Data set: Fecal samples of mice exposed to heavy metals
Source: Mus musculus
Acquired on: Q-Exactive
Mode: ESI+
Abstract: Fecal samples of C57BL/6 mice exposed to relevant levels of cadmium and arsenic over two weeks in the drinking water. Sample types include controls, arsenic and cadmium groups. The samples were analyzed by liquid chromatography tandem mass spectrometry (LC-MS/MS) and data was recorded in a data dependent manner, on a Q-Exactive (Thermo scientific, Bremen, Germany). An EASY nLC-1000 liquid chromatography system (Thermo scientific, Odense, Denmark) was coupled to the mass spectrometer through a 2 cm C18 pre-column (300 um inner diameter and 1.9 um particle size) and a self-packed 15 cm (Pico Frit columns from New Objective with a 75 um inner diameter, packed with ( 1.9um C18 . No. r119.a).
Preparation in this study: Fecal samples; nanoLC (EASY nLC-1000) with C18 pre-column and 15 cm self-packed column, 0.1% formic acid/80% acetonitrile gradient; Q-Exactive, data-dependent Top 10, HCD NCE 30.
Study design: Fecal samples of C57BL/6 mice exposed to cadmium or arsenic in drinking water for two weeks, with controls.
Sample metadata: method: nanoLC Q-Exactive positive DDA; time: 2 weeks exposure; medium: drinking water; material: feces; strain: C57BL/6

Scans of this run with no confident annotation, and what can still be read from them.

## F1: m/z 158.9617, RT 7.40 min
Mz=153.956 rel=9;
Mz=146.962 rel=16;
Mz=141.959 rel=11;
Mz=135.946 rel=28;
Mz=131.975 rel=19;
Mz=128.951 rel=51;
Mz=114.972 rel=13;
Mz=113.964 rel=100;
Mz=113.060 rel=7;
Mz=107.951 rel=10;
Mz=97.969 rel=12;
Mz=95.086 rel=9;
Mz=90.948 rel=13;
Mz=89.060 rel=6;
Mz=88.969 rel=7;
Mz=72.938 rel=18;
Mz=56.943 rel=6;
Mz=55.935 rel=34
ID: Reads as inorganic or metal-containing ion.

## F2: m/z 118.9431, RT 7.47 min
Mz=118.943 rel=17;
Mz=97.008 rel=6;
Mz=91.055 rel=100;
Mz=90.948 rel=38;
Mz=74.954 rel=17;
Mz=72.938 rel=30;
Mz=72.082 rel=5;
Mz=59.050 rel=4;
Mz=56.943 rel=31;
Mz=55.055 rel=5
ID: Reads as iron adduct ion (FeCH3O3+).

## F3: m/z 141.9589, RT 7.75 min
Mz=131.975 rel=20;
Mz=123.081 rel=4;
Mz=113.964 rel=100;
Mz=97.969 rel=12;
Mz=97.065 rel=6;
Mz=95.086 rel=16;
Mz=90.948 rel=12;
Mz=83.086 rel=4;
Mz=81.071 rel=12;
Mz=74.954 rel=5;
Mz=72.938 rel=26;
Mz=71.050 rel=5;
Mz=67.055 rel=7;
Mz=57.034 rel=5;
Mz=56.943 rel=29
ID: Reads as iron adduct ion (FeC3H4NO2+).

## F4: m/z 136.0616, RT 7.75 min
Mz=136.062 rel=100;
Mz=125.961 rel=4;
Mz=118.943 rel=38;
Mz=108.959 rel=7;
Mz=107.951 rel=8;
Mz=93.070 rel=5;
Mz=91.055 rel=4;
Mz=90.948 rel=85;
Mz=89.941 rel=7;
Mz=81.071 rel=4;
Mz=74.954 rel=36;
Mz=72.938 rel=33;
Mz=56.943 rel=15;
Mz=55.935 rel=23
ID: Tentative composition C5H6N5+. Some main peaks are unassigned, so the spectrum may be mixed.

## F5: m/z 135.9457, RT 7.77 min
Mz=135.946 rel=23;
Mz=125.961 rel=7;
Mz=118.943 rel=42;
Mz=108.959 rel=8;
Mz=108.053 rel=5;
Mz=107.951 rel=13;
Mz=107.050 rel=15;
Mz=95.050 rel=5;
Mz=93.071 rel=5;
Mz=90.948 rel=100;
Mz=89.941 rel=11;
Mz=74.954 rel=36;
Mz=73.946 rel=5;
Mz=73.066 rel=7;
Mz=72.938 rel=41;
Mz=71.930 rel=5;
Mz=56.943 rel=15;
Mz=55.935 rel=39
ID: Reads as inorganic or metal-containing ion.

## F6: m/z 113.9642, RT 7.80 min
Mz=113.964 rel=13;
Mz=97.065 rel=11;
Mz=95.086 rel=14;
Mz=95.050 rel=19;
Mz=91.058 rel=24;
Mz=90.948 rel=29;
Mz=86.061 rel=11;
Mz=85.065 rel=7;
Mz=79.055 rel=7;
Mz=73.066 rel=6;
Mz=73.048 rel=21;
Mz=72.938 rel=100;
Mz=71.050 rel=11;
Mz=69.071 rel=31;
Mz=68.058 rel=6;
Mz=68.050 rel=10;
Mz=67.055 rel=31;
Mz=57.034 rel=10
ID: Reads as iron adduct ion (FeC2H4NO+).

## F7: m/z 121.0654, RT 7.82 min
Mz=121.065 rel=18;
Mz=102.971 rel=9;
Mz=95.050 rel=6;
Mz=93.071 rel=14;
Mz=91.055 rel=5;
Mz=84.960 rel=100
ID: Losses from the precursor: CO to 93.071. Small ions: 95.050 C6H7O+, 93.071 C7H9+.

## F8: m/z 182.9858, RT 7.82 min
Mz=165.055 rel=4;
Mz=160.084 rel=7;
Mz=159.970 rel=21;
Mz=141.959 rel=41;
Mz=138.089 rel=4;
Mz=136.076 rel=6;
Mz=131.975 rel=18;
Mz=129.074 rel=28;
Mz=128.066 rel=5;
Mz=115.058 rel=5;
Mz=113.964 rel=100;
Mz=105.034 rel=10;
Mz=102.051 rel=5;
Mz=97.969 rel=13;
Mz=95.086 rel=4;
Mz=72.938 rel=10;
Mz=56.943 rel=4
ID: Reads as inorganic or metal-containing ion.

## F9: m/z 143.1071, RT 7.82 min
Mz=143.107 rel=22 assignment=C8H15O2+ precursor;
Mz=125.096 rel=39 assignment=C8H13O+;
Mz=125.071 rel=23;
Mz=125.060 rel=33;
Mz=120.024 rel=30;
Mz=107.086 rel=17 assignment=C8H11+;
Mz=97.102 rel=90 assignment=C7H13+;
Mz=97.065 rel=83 assignment=C6H9O+;
Mz=85.066 rel=17 assignment=C5H9O+;
Mz=84.960 rel=100;
Mz=83.086 rel=81 assignment=C6H11+;
Mz=83.050 rel=23 assignment=C5H7O+;
Mz=81.071 rel=17 assignment=C6H9+;
Mz=80.940 rel=16;
Mz=79.055 rel=18 assignment=C6H7+;
Mz=71.050 rel=21 assignment=C4H7O+;
Mz=69.071 rel=76 assignment=C5H9+;
Mz=55.055 rel=75 assignment=C4H7+
ID: Ion C8H15O2+, likely [M+H]+ of C8H14O2; structure open.

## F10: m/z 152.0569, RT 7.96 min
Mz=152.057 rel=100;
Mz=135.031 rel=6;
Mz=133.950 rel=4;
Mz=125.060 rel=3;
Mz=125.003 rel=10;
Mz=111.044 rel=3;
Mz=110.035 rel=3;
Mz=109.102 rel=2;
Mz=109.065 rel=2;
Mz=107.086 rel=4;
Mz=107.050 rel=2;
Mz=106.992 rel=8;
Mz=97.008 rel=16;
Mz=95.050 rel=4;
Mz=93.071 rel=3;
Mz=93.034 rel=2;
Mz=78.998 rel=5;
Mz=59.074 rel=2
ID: Composition C5H6N5O+; not identified further. May be an in-source fragment.

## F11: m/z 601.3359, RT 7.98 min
Mz=504.283 rel=10 assignment=C25H38N5O6+;
Mz=407.230 rel=47 assignment=C20H31N4O5+;
Mz=310.177 rel=88 assignment=C15H24N3O4+;
Mz=292.166 rel=5 assignment=C15H22N3O3+;
Mz=217.119 rel=5 assignment=C9H17N2O4+;
Mz=213.124 rel=100 assignment=C10H17N2O3+;
Mz=195.113 rel=47 assignment=C10H15N2O2+;
Mz=167.118 rel=11 assignment=C9H15N2O+;
Mz=164.093 rel=8;
Mz=157.097 rel=6 assignment=C7H13N2O2+;
Mz=126.055 rel=51 assignment=C6H8NO2+;
Mz=116.071 rel=22 assignment=C5H10NO2+;
Mz=110.072 rel=8 assignment=C5H8N3+;
Mz=98.061 rel=23 assignment=C5H8NO+;
Mz=86.097 rel=14 assignment=C5H12N+;
Mz=84.082 rel=5 assignment=C5H10N+;
Mz=72.082 rel=11 assignment=C4H10N+;
Mz=70.066 rel=75 assignment=C4H8N+
ID: [M+H]+ of C30H44N6O7; probably O=C(O)C1CCCN1C(=O)C1CCCN1C(=O)C1CCCN1C(=O)C1CCCN1C(=O)C1CCCN1C(=O)C1CCCN1 or a near isomer.
Possible structures for C30H44N6O7 [M+H]+ (probability): O=C(O)C1CCCN1C(=O)C1CCCN1C(=O)C1CCCN1C(=O)C1CCCN1C(=O)C1CCCN1C(=O)C1CCCN1 (0.72); something else (0.28)

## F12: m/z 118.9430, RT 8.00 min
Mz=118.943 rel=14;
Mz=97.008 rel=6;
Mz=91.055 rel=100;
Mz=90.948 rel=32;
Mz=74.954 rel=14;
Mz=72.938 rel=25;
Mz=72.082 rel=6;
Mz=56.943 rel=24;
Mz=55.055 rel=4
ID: Reads as iron adduct ion (FeCH3O3+).

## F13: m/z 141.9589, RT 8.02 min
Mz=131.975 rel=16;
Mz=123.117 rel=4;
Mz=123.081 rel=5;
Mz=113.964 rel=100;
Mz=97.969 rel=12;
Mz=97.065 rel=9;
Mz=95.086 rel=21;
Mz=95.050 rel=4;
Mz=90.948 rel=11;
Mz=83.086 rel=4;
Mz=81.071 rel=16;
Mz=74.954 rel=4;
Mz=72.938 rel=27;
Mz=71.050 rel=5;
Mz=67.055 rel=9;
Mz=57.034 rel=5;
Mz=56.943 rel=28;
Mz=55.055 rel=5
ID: Reads as iron adduct ion (FeC3H4NO2+).

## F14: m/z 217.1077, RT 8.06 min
Mz=217.107 rel=84 assignment=C10H17O5+ precursor;
Mz=199.097 rel=12 assignment=C10H15O4+;
Mz=194.137 rel=9;
Mz=173.081 rel=100 assignment=C8H13O4+;
Mz=155.071 rel=80 assignment=C8H11O3+;
Mz=129.055 rel=13 assignment=C6H9O3+;
Mz=111.117 rel=14 assignment=C8H15+;
Mz=111.045 rel=60 assignment=C6H7O2+;
Mz=101.060 rel=10 assignment=C5H9O2+;
Mz=89.060 rel=19 assignment=C4H9O2+;
Mz=84.082 rel=9;
Mz=83.050 rel=7 assignment=C5H7O+;
Mz=72.082 rel=7;
Mz=70.066 rel=9;
Mz=69.071 rel=12 assignment=C5H9+;
Mz=55.055 rel=4 assignment=C4H7+
ID: Tentatively Lactone G (AA-DEG), O=C1CCCCC(=O)OCCOCCO1 (C10H16O5, [M+H]+).
Possible structures for C10H16O5 [M+H]+ (probability): Lactone G (AA-DEG), O=C1CCCCC(=O)OCCOCCO1 (0.60); something else (0.40)

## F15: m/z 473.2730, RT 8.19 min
Mz=370.246 rel=20 assignment=C17H32N5O4+;
Mz=285.156 rel=48 assignment=C12H21N4O4+;
Mz=257.161 rel=38 assignment=C11H21N4O3+;
Mz=228.135 rel=20 assignment=C10H18N3O3+;
Mz=227.103 rel=10 assignment=C10H15N2O4+;
Mz=200.140 rel=12 assignment=C9H18N3O2+;
Mz=189.124 rel=9 assignment=C8H17N2O3+;
Mz=171.113 rel=19 assignment=C8H15N2O2+;
Mz=143.118 rel=13 assignment=C7H15N2O+;
Mz=129.103 rel=14 assignment=C6H13N2O+;
Mz=116.071 rel=32 assignment=C5H10NO2+;
Mz=104.053 rel=13;
Mz=102.056 rel=10 assignment=C4H8NO2+;
Mz=86.097 rel=100 assignment=C5H12N+;
Mz=84.082 rel=14 assignment=C5H10N+;
Mz=84.045 rel=10 assignment=C4H6NO+;
Mz=72.082 rel=26 assignment=C4H10N+;
Mz=70.066 rel=40 assignment=C4H8N+
ID: Ion C20H37N6O7+, likely [M+H]+ of C20H36N6O7; structure open. A better scan would help confirm this.

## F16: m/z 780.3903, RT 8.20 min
Mz=437.215 rel=96;
Mz=419.204 rel=12;
Mz=344.182 rel=13;
Mz=340.162 rel=41;
Mz=332.172 rel=15;
Mz=326.172 rel=26 assignment=C15H24N3O5+;
Mz=322.152 rel=16;
Mz=243.109 rel=81;
Mz=235.119 rel=26;
Mz=227.103 rel=61 assignment=C10H15N2O4+;
Mz=225.098 rel=48;
Mz=209.092 rel=26 assignment=C10H13N2O3+;
Mz=138.066 rel=16 assignment=C6H8N3O+;
Mz=126.055 rel=15 assignment=C6H8NO2+;
Mz=110.072 rel=100 assignment=C5H8N3+;
Mz=74.061 rel=16 assignment=C3H8NO+;
Mz=72.082 rel=43 assignment=C4H10N+;
Mz=70.066 rel=13 assignment=C4H8N+
ID: Tentative composition C34H54N9O12+.
Possible structures for C34H53N9O12 [M+H]+ (probability): CC(=O)NC(C(=O)NC(C(=O)NC(C(=O)N1CCCC1C(=O)N1CCCC1C(=O)NC(Cc1cnc[nH]1)C(=O)NC(CO)C(=O)O)C(C)C)C(C)O)C(C)O (in silico) (0.16); something else (0.84)

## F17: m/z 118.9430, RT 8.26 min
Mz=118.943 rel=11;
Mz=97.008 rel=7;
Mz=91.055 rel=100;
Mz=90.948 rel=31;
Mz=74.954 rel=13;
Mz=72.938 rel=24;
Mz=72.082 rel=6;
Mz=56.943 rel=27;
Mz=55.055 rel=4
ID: Reads as iron adduct ion (FeCH3O3+).

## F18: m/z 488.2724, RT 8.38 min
Mz=258.109 rel=17 assignment=C10H16N3O5+;
Mz=242.150 rel=28 assignment=C11H20N3O3+;
Mz=242.114 rel=14 assignment=C10H16N3O4+;
Mz=229.119 rel=50 assignment=C10H17N2O4+;
Mz=201.088 rel=32 assignment=C8H13N2O4+;
Mz=197.129 rel=15 assignment=C10H17N2O2+;
Mz=183.113 rel=18 assignment=C9H15N2O2+;
Mz=173.092 rel=20 assignment=C7H13N2O3+;
Mz=171.113 rel=71 assignment=C8H15N2O2+;
Mz=129.103 rel=23 assignment=C6H13N2O+;
Mz=129.066 rel=32 assignment=C5H9N2O2+;
Mz=116.071 rel=23 assignment=C5H10NO2+;
Mz=102.056 rel=17 assignment=C4H8NO2+;
Mz=101.072 rel=13 assignment=C4H9N2O+;
Mz=86.097 rel=100 assignment=C5H12N+;
Mz=84.082 rel=14 assignment=C5H10N+;
Mz=72.082 rel=25 assignment=C4H10N+;
Mz=70.066 rel=36 assignment=C4H8N+
ID: Tentative composition C21H38N5O8+.

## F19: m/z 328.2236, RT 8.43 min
Mz=328.224 rel=5 assignment=C16H30N3O4+ precursor;
Mz=229.155 rel=21 assignment=C11H21N2O3+;
Mz=215.139 rel=100 assignment=C10H19N2O3+;
Mz=211.145 rel=8 assignment=C11H19N2O2+;
Mz=201.124 rel=5 assignment=C9H17N2O3+;
Mz=185.165 rel=13 assignment=C10H21N2O+;
Mz=183.150 rel=10 assignment=C10H19N2O+;
Mz=116.071 rel=21 assignment=C5H10NO2+;
Mz=86.097 rel=25 assignment=C5H12N+;
Mz=84.081 rel=4 assignment=C5H10N+;
Mz=72.082 rel=11 assignment=C4H10N+;
Mz=70.066 rel=41 assignment=C4H8N+
ID: [M+H]+ of C16H29N3O4; a weak lead is CCC(C)C(NC(=O)C1CCCN1C(=O)C(N)C(C)C)C(=O)O or something close to it.
Possible structures for C16H29N3O4 [M+H]+ (probability): Ile-Pro-Val, CCC(C)C(N)C(=O)N1CCCC1C(=O)NC(C(=O)O)C(C)C (0.28); Leu-Pro-Val, CC(C)CC(N)C(=O)N1CCCC1C(=O)NC(C(=O)O)C(C)C (0.10); CCC(C)C(NC(=O)C1CCCN1C(=O)C(N)C(C)C)C(=O)O (0.03); something else (0.59)

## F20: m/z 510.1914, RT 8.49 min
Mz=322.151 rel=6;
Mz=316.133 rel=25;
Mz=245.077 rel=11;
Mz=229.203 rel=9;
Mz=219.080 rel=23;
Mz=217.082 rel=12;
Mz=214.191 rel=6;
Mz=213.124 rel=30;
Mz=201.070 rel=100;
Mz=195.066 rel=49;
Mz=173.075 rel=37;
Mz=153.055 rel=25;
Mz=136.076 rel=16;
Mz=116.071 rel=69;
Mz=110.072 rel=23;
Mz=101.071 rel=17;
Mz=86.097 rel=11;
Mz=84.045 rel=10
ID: Ion C22H29N4O10+, likely [M+H]+ of C22H28N4O10; structure open. The selected precursor is its M+1 isotope peak.

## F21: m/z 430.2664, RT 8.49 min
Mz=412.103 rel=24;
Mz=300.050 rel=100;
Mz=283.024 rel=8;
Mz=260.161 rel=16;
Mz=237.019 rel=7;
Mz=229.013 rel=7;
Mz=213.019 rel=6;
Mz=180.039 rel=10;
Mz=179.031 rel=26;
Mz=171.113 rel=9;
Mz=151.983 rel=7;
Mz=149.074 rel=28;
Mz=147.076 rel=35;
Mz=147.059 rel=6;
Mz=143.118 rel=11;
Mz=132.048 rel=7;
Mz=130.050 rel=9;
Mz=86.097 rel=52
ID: Ion C19H36N5O6+, likely [M+H]+ of C19H35N5O6; structure open. Some main peaks are unassigned, so the spectrum may be mixed.

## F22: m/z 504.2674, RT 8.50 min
Mz=316.151 rel=45 assignment=C13H22N3O6+;
Mz=258.145 rel=26 assignment=C11H20N3O4+;
Mz=219.134 rel=39 assignment=C9H19N2O4+;
Mz=217.082 rel=57 assignment=C8H13N2O5+;
Mz=211.108 rel=38 assignment=C10H15N2O3+;
Mz=201.124 rel=100 assignment=C9H17N2O3+;
Mz=189.087 rel=34 assignment=C7H13N2O4+;
Mz=187.072 rel=29 assignment=C7H11N2O4+;
Mz=183.113 rel=38 assignment=C9H15N2O2+;
Mz=173.129 rel=62 assignment=C8H17N2O2+;
Mz=171.113 rel=42 assignment=C8H15N2O2+;
Mz=145.061 rel=34 assignment=C5H9N2O3+;
Mz=143.118 rel=74 assignment=C7H15N2O+;
Mz=132.102 rel=44 assignment=C6H14NO2+;
Mz=117.066 rel=36 assignment=C4H9N2O2+;
Mz=86.097 rel=78 assignment=C5H12N+;
Mz=72.082 rel=36 assignment=C4H10N+;
Mz=70.066 rel=36 assignment=C4H8N+
ID: Tentative composition C21H38N5O9+.
Possible structures for C21H37N5O9 [M+H]+ (probability): CC(C)CC(NC(=O)C(N)C(C)C)C(=O)NC(CO)C(=O)NC(CCC(=O)O)C(=O)NCC(=O)O (0.08); CCC(C)C(N)C(=O)NC(CC(=O)O)C(=O)NC(CC(C)C)C(=O)NCC(=O)NC(CO)C(=O)O (0.04); something else (0.88)

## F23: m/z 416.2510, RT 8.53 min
Mz=303.167 rel=9 assignment=C12H23N4O5+;
Mz=285.157 rel=12 assignment=C12H21N4O4+;
Mz=246.145 rel=9 assignment=C10H20N3O4+;
Mz=228.135 rel=15 assignment=C10H18N3O3+;
Mz=223.156 rel=11;
Mz=201.124 rel=11 assignment=C9H17N2O3+;
Mz=189.124 rel=20 assignment=C8H17N2O3+;
Mz=187.072 rel=22 assignment=C7H11N2O4+;
Mz=173.129 rel=11 assignment=C8H17N2O2+;
Mz=171.113 rel=19 assignment=C8H15N2O2+;
Mz=143.118 rel=15 assignment=C7H15N2O+;
Mz=132.102 rel=26 assignment=C6H14NO2+;
Mz=116.071 rel=19 assignment=C5H10NO2+;
Mz=110.072 rel=15 assignment=C5H8N3+;
Mz=86.097 rel=100 assignment=C5H12N+;
Mz=84.081 rel=9 assignment=C5H10N+;
Mz=72.082 rel=51 assignment=C4H10N+;
Mz=70.066 rel=22 assignment=C4H8N+
ID: Tentative composition C18H34N5O6+.
Possible structures for C18H33N5O6 [M+H]+ (probability): CCC(C)C(NC(=O)CNC(=O)C(NC(=O)C(N)CCC(N)=O)C(C)C)C(=O)O (0.15); CC(C)CC(N)C(=O)NCC(=O)NCC(=O)NC(C)C(=O)NC(C(=O)O)C(C)C (in silico) (0.05); something else (0.80)

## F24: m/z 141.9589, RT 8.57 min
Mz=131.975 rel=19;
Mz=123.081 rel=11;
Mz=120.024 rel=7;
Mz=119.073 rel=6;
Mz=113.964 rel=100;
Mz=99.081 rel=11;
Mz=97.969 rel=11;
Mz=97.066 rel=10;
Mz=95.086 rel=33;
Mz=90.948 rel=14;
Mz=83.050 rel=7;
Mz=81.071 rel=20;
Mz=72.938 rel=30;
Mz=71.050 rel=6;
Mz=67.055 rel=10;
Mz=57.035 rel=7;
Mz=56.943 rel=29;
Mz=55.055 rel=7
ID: Reads as iron adduct ion (FeC3H4NO2+).

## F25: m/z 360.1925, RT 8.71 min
Mz=316.213 rel=18;
Mz=245.129 rel=24 assignment=C14H17N2O2+;
Mz=243.134 rel=30 assignment=C11H19N2O4+;
Mz=229.119 rel=30 assignment=C10H17N2O4+;
Mz=217.134 rel=79 assignment=C13H17N2O+;
Mz=213.124 rel=57 assignment=C10H17N2O3+;
Mz=201.124 rel=71 assignment=C9H17N2O3+;
Mz=189.124 rel=12 assignment=C8H17N2O3+;
Mz=143.118 rel=17 assignment=C7H15N2O+;
Mz=132.102 rel=21 assignment=C6H14NO2+;
Mz=129.103 rel=17 assignment=C6H13N2O+;
Mz=120.081 rel=30 assignment=C8H10N+;
Mz=116.071 rel=31 assignment=C5H10NO2+;
Mz=109.102 rel=27 assignment=C8H13+;
Mz=102.055 rel=13 assignment=C4H8NO2+;
Mz=86.097 rel=79 assignment=C5H12N+;
Mz=72.082 rel=70 assignment=C4H10N+;
Mz=70.066 rel=100 assignment=C4H8N+
ID: Ion C19H26N3O4+, likely [M+H]+ of C19H25N3O4; structure open.
Possible structures for C19H25N3O4 [M+H]+ (probability): Pro-Phe-Pro, O=C(NC(Cc1ccccc1)C(=O)N1CCCC1C(=O)O)C1CCCN1 (0.49); Phe-Pro-Pro, NC(Cc1ccccc1)C(=O)N1CCCC1C(=O)N1CCCC1C(=O)O (0.06); something else (0.45)
